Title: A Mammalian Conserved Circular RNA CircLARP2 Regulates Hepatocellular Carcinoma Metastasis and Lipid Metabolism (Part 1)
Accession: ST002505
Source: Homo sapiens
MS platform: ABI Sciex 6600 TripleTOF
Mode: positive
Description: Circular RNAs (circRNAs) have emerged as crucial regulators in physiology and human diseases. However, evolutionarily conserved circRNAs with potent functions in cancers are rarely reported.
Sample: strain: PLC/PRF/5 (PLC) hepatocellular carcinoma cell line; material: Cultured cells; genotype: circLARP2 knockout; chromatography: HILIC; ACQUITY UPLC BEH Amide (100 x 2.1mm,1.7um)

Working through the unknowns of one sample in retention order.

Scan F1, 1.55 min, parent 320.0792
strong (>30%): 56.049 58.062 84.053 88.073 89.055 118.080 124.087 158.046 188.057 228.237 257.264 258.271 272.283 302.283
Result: Composition C11H15N5NaO3S+; not identified further. This ion alone may not settle the call. The spectrum may be mixed.

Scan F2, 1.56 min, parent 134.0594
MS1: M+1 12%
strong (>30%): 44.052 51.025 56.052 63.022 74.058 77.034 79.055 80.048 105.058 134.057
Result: Ion formula probably C8H8NO+. Possibly formed in the source.

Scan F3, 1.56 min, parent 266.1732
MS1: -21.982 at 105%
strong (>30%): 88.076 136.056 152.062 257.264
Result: Ion formula probably C13H25NNaO3+. This ion alone may not settle the call. Much of the strong signal is not assigned to this ion.

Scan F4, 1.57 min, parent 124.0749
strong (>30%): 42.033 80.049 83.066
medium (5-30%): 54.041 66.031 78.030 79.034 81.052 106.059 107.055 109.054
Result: Ion formula probably C7H10NO+.

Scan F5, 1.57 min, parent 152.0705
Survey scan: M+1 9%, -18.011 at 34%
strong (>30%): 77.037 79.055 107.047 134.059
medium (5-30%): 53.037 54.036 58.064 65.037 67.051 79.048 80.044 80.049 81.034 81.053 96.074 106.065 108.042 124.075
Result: Composition C8H10NO2+; not identified further.

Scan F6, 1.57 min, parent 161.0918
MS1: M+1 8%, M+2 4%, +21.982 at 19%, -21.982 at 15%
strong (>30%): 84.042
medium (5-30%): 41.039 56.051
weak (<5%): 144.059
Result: Composition C6H13N2O3+; not identified further. This ion alone may not settle the call. Much of the strong signal is not assigned to this ion.

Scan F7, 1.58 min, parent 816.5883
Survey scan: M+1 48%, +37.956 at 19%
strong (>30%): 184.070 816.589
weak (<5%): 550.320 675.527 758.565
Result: Ion formula probably C48H83NO7P+. This scan alone may not settle the call.

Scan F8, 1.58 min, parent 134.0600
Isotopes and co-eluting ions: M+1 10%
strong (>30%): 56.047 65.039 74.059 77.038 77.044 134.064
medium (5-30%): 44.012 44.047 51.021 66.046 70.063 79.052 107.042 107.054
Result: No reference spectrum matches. No formula scored well. Small ions: 65.039 C5H5+.

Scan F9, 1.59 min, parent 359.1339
strong (>30%): 73.028 [C3H5O2+] 117.052 243.081 285.079 285.105
medium (5-30%): 43.018 [C2H3O+] 43.054 [C3H7+] 45.036 57.035 [C3H5O+] 59.049 [C3H7O+] 59.990 72.081 [C4H10N+] 88.023 116.049 [C8H6N+] 116.058 172.080 214.103 265.028
Result: Tentatively Riboflavin, Cc1cc2nc3c(=O)[nH]c(=O)nc-3n(CC(O)C(O)C(O)CO)c2cc1C (C17H20N4O6, [M+H-H2O]+). Confidence 0.56.
Chance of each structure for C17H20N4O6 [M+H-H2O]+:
- Riboflavin, Cc1cc2nc3c(=O)[nH]c(=O)nc-3n(CC(O)C(O)C(O)CO)c2cc1C (0.56)
- not listed (0.44)

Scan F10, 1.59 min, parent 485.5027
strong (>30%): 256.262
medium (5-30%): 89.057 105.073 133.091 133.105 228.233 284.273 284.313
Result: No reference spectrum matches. Tentative formulas, best first: C30H65N2O2+, score 0.37.

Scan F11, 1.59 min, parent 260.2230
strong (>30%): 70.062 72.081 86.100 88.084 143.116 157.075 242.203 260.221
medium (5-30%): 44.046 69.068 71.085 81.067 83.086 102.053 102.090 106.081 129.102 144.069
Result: Ion formula probably C14H30NO3+. This scan alone may not settle the call. Much of the strong signal is not assigned to this ion.

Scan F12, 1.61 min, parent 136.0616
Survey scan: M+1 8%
strong (>30%): 119.035 [C5H3N4+]
medium (5-30%): 65.015 67.029 [C3H3N2+] 91.054 92.028 93.054 94.038 [C4H4N3+] 109.010 109.057 120.088 136.062 [C5H6N5+ precursor]
weak (<5%): 55.027 65.039 77.033 78.034 82.035 91.067 106.069
Result: Composition C5H6N5+; not identified further. Class: Imidazopyrimidines. This scan alone may not settle the call. Confidence 0.98.

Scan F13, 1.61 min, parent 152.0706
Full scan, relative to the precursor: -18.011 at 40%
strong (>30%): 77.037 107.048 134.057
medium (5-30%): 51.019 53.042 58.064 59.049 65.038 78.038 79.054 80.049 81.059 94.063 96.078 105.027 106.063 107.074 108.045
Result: Composition C8H10NO2+; not identified further.

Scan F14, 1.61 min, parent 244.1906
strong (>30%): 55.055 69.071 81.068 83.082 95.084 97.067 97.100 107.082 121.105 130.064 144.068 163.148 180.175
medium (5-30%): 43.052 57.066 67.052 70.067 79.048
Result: Ion formula probably C13H26NO3+. Much of the strong signal is not assigned to this ion. The spectrum may be mixed.

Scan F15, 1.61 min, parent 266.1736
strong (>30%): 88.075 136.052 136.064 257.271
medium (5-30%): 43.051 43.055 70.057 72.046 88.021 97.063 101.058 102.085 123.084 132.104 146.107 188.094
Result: Ion formula probably C13H25NNaO3+. This ion alone may not settle the call. Much of the strong signal is not assigned to this ion. The spectrum may be mixed.

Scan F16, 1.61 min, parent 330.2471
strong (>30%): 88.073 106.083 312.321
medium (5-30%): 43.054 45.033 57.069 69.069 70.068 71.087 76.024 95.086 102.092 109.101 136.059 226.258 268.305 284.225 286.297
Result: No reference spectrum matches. No formula scored well. Small ions: 95.086 C7H11+, 71.087 C5H11+, 69.069 C5H9+, 57.069 C4H9+, 45.033 C2H5O+, 43.054 C3H7+.

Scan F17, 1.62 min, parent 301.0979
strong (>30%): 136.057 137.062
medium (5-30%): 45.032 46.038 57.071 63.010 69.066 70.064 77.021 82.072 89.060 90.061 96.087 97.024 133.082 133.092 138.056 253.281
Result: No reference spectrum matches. No formula scored well. Small ions: 89.060 C4H9O2+, 70.064 C4H8N+, 57.071 C4H9+, 45.032 C2H5O+. The spectrum may be mixed.

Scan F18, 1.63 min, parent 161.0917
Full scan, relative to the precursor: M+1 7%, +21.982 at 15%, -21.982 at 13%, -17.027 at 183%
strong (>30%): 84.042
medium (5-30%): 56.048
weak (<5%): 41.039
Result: Composition C6H13N2O3+; not identified further. This ion alone may not settle the call. Much of the strong signal is not assigned to this ion.

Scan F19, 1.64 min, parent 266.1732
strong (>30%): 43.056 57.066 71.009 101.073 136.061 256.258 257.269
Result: Ion formula probably C13H25NNaO3+. This ion alone may not settle the call. Much of the strong signal is not assigned to this ion. The spectrum may be mixed.

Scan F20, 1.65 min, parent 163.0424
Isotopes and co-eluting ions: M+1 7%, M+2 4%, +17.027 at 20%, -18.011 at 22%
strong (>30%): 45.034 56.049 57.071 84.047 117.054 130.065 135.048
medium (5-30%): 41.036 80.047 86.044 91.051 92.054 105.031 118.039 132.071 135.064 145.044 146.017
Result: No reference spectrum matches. No formula scored well. Neutral losses: CO to 135.048. Small ions: 117.054 C5H9O3+, 57.071 C4H9+, 45.034 C2H5O+.

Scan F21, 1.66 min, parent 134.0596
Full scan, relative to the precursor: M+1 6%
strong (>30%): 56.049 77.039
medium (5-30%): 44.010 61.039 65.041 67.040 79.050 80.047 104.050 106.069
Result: Composition C8H8NO+; not identified further. This scan alone may not settle the call.

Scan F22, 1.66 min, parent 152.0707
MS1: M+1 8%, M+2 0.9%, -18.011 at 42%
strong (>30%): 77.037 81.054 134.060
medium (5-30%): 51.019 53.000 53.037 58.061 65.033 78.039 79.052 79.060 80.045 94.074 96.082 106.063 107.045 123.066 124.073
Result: Composition C8H10NO2+; not identified further. This ion alone may not settle the call. Much of the strong signal is not assigned to this ion.

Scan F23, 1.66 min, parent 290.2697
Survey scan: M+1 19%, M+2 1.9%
strong (>30%): 242.249 [C15H32NO+]
medium (5-30%): 56.051 [C3H6N+] 57.070 [C4H9+] 58.064 [C3H8N+] 74.059 [C3H8NO+] 88.075 [C4H10NO+] 118.087 [C5H12NO2+] 122.079 228.241
weak (<5%): 43.054 45.031 71.086 85.099 86.059 104.073 134.064 272.260 [C16H34NO2+]
Result: Likely formula C16H35NO3 ([M+H]+, ion C16H36NO3+). Class: Organonitrogen compounds. This scan alone may not settle the call. Confidence 0.84.
Chance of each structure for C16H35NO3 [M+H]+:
- N,N-bis(2-hydroxyethyl)dodecan-1-amine oxide, CCCCCCCCCCCC[N+]([O-])(CCO)CCO (0.44)
- not listed (0.56)

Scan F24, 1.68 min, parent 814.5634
strong (>30%): 184.074 184.086 755.495 814.558 [C44H81NO10P+ precursor]
medium (5-30%): 754.541 [C42H77NO8P+] 755.468 771.476 812.097
Result: Ion formula probably C44H81NO10P+. This scan alone may not settle the call. Confidence 0.70.

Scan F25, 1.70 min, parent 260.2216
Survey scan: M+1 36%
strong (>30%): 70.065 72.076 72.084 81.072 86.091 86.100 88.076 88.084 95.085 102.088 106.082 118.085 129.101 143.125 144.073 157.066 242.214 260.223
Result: Ion formula probably C14H30NO3+. Much of the strong signal is not assigned to this ion.
